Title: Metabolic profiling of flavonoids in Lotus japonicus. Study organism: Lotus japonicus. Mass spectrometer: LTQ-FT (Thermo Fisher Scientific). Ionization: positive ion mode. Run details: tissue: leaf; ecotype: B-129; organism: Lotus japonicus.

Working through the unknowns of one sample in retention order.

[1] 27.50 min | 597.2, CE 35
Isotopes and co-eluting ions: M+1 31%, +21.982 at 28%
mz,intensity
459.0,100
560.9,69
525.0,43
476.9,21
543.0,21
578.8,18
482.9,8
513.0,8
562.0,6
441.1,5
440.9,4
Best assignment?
Ion formula probably C27H33O15+. This spectrum alone may not be enough to confirm it.

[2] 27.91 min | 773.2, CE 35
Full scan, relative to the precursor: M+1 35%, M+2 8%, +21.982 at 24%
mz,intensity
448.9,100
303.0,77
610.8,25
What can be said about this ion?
Ion formula C33H41O21+; adduct and structure open. This scan alone may not settle the call.

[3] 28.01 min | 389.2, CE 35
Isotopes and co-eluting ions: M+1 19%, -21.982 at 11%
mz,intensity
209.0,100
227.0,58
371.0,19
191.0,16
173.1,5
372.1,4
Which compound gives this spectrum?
Ion formula probably C19H33O8+. This spectrum alone may not be enough to confirm it.

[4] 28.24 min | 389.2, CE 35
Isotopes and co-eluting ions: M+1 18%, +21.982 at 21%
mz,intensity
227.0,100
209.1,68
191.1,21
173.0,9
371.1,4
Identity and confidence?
Ion formula probably C19H33O8+. This spectrum alone may not be enough to confirm it.

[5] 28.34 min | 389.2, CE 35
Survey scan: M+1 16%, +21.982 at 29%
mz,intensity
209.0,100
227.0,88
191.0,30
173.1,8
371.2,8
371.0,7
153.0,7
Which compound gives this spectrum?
Ion formula probably C19H33O8+. This spectrum alone may not be enough to confirm it.

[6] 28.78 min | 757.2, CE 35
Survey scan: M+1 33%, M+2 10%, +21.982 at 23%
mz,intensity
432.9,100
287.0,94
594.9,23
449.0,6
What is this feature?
Ion formula C33H41O20+; adduct and structure open. This scan alone may not settle the call.

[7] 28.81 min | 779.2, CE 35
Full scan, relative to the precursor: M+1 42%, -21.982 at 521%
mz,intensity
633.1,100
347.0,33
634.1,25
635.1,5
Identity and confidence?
Ion formula C33H40NaO20+; adduct and structure open. Another ion of the same compound would help confirm this.

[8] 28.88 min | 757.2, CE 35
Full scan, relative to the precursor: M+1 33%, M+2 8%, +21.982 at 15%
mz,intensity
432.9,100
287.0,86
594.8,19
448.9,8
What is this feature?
Ion formula C33H41O20+; adduct and structure open. This scan alone may not settle the call.

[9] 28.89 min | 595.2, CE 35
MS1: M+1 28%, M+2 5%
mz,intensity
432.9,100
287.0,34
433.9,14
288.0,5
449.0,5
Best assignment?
Ion formula probably C27H31O15+. This spectrum alone may not be enough to confirm it.

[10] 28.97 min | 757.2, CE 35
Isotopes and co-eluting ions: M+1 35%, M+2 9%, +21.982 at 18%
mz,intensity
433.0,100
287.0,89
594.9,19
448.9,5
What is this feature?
Ion formula C33H41O20+; adduct and structure open. This scan alone may not settle the call.

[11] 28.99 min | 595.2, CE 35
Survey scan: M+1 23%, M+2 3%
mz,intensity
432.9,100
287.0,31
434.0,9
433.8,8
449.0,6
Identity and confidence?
Ion formula probably C27H31O15+. This spectrum alone may not be enough to confirm it.

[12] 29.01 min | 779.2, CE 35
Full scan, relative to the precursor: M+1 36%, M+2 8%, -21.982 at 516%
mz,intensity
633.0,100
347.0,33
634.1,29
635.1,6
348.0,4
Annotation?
Ion formula C33H40NaO20+; adduct and structure open. Another ion of the same compound would help confirm this.

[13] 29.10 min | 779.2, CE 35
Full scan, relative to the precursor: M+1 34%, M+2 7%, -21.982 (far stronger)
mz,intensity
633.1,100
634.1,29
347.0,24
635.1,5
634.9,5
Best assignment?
Ion formula C33H40NaO20+; adduct and structure open. Another ion of the same compound would help confirm this.

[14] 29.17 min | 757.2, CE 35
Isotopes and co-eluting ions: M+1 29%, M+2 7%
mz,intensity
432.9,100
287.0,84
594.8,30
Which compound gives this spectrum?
Ion formula C33H41O20+; adduct and structure open. This scan alone may not settle the call.

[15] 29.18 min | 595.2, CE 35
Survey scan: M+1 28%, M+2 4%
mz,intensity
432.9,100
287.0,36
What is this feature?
Ion formula probably C27H31O15+. This spectrum alone may not be enough to confirm it.

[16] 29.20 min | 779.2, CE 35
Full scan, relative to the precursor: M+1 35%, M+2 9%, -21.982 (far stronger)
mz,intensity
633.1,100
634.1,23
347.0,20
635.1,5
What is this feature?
Ion formula C33H40NaO20+; adduct and structure open. Another ion of the same compound would help confirm this.

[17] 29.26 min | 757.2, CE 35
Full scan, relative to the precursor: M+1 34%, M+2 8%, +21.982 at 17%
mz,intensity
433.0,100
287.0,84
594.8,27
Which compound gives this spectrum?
Ion formula C33H41O20+; adduct and structure open. This scan alone may not settle the call.

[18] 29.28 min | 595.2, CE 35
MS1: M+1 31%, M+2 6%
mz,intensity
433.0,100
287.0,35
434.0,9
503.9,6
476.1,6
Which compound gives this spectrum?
Ion formula probably C27H31O15+. This spectrum alone may not be enough to confirm it.

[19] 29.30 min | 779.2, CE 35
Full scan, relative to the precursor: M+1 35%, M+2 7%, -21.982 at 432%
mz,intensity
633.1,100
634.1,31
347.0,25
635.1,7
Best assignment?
Ion formula C33H40NaO20+; adduct and structure open. Another ion of the same compound would help confirm this.

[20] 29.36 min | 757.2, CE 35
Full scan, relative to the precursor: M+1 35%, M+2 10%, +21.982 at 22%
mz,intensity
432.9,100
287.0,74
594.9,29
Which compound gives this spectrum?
Ion formula C33H41O20+; adduct and structure open. This scan alone may not settle the call.

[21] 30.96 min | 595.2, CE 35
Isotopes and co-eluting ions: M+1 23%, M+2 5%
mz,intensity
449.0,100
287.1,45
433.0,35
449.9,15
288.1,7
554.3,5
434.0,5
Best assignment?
Ion formula probably C27H31O15+. This spectrum alone may not be enough to confirm it.

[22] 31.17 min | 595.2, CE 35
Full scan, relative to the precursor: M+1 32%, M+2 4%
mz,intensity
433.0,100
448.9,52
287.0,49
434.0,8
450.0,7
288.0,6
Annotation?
Ion formula probably C27H31O15+. This spectrum alone may not be enough to confirm it.
